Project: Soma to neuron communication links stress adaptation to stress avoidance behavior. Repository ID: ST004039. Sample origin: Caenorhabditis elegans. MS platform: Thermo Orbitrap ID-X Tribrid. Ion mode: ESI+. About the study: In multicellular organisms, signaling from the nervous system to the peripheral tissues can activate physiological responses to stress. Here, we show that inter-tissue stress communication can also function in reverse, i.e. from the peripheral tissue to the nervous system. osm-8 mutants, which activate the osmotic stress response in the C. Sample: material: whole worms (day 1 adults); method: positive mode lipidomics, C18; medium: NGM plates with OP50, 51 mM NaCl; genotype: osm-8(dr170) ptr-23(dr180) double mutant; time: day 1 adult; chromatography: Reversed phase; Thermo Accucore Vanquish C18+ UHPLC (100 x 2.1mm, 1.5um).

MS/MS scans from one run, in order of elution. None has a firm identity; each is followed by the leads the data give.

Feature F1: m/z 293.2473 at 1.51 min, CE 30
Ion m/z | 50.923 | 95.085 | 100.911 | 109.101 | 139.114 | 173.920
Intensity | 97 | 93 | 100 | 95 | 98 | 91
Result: Ion formula probably C19H33O2+. A better scan would help confirm this. Much of the strong signal is not assigned to this ion. The spectrum may be mixed.

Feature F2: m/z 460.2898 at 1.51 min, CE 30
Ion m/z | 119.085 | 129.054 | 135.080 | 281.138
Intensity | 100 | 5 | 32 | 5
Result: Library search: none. Formula candidates: C23H42NO8+, score 0.62. If right, neutral C23H38O8, [M+NH4]+. If C23H42NO8+: assigned ions: 135.080 C9H11O+, 129.054 C6H9O3+, 119.085 C9H11+. The spectrum may be mixed.

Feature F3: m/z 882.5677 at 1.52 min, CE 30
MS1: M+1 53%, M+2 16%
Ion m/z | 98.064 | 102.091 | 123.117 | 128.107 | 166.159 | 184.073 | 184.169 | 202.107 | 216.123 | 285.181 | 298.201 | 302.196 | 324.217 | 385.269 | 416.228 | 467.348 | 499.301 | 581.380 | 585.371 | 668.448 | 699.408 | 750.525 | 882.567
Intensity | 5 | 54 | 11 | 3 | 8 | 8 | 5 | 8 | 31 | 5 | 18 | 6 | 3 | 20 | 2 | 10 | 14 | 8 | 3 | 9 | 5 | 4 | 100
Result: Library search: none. No confident formula. By mass alone: 166.159 C11H20N+, 128.107 C7H14NO+, 123.117 C9H15+, 102.091 C5H12NO+.

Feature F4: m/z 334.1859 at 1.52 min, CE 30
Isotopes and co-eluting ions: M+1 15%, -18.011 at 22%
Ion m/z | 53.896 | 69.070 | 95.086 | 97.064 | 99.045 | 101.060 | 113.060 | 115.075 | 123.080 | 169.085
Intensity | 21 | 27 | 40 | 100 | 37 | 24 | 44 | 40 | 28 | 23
ion | - | C5H9+ | C7H11+ | C6H9O+ | C5H7O2+ | C5H9O2+ | C6H9O2+ | C6H11O2+ | C8H11O+ | C9H13O3+
Result: Ion formula C15H28NO7+; adduct and structure open. A better scan would help confirm this.

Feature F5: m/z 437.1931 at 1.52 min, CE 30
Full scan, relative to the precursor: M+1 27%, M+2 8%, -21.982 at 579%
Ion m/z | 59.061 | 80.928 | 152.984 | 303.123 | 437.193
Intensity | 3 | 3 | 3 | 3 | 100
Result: Ion formula probably C24H30NaO6+. A better scan would help confirm this.

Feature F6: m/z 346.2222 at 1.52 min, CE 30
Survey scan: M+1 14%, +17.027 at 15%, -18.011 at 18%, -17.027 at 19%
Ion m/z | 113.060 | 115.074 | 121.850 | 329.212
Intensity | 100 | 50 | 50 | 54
ion | C6H9O2+ | C6H11O2+ | - | -
Result: Ion formula probably C17H32NO6+.

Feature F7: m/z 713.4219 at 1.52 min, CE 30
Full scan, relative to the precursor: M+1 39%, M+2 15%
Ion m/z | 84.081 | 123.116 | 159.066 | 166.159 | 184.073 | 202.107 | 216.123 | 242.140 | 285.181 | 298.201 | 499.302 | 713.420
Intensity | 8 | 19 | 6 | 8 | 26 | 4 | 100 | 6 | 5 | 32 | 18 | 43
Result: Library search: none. No confident formula. By mass alone: 166.159 C11H20N+, 159.066 C8H7N4+, 123.116 C9H15+, 84.081 C5H10N+.

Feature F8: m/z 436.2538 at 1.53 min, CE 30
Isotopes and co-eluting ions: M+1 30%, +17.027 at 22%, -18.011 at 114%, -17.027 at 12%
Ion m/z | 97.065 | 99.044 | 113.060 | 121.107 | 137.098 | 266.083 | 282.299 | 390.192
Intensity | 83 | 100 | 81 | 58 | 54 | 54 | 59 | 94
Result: Ion formula probably C20H38NO9+. This spectrum alone may not be enough to confirm it.

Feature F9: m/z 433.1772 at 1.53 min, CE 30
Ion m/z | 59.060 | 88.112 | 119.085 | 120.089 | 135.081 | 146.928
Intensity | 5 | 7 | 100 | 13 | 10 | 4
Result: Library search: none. No confident formula. By mass alone: 135.081 C9H11O+, 119.085 C9H11+, 88.112 C5H14N+. The spectrum may be mixed.

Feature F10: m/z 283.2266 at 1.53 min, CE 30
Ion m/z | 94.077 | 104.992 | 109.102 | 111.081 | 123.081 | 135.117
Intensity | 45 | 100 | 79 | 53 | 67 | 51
ion | - | - | C8H13+ | C7H11O+ | C8H11O+ | C10H15+
Result: Ion formula probably C17H31O3+. A better scan would help confirm this. The spectrum may be mixed.

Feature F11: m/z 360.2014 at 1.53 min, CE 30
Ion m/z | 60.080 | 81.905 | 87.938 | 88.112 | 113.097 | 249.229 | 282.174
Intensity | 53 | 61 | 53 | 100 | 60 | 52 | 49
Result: Ion formula probably C17H30NO7+. A better scan would help confirm this. Much of the strong signal is not assigned to this ion. The spectrum may be mixed.

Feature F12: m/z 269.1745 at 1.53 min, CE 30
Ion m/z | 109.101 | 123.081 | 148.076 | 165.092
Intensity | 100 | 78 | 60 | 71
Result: Ion formula probably C15H25O4+. The spectrum may be mixed.

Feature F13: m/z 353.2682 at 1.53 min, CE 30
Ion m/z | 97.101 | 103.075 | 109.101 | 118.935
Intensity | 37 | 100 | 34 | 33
ion | C7H13+ | C5H11O2+ | C8H13+ | -
Result: Ion formula probably C21H37O4+. A better scan would help confirm this. The spectrum may be mixed.

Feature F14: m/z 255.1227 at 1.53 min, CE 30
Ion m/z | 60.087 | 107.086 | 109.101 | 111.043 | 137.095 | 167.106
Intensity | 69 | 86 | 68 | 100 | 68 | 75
ion | - | C8H11+ | C8H13+ | C6H7O2+ | C9H13O+ | C10H15O2+
Result: Ion formula probably C13H19O5+. The spectrum may be mixed.
Chance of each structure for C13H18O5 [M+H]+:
13% COCOC(=O)C1C(C)C=CC2COC(=O)C21C
87% none of these

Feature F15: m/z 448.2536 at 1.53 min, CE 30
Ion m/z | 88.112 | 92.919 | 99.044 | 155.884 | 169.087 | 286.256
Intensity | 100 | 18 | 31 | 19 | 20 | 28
ion | C5H14N+ | - | C5H7O2+ | - | - | -
Result: Ion formula probably C21H38NO9+. This ion alone may not settle the call. The spectrum may be mixed.

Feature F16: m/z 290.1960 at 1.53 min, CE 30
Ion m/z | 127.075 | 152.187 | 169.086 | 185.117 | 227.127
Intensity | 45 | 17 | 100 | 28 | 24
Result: Ion formula probably C14H28NO5+. A better scan would help confirm this. The spectrum may be mixed.

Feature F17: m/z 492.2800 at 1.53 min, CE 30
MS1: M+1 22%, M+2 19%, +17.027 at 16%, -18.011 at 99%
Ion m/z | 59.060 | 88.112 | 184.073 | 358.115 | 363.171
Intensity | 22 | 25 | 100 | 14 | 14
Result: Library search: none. No confident formula. By mass alone: 88.112 C5H14N+, 59.060 C2H7N2+.

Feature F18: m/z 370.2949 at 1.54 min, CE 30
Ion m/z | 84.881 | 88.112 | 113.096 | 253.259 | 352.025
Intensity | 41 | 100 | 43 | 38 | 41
ion | - | C5H14N+ | C7H13O+ | - | -
Result: Ion formula probably C21H40NO4+. The spectrum may be mixed.

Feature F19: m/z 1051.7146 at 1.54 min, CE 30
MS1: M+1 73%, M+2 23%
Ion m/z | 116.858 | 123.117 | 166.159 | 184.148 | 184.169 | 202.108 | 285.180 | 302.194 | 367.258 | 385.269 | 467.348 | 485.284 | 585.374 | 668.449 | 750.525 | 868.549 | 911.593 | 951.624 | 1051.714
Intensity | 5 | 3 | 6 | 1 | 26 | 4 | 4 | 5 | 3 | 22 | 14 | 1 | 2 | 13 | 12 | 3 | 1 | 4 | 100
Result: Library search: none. No confident formula. By mass alone: 166.159 C11H20N+, 123.117 C9H15+.
